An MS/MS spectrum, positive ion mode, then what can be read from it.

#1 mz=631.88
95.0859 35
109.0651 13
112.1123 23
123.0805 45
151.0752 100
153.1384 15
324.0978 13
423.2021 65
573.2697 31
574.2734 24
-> Small ions: 153.1384 C9H17N2+, 123.0805 C8H11O+, 112.1123 C7H14N+, 109.0651 C7H9O+, 95.0859 C7H11+. Formula: undetermined. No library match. It comes off at 5.2 min.

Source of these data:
Instrument: Q Exactive
Preparation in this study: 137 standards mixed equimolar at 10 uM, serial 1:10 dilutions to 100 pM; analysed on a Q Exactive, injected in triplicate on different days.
Material: mixture of 137 standard compounds
Dose: 10 uM
Method: Q Exactive
Run type: standard
Project: 137 Standarts QE No Background
Keywords: Calibration Curve, 137 Standards
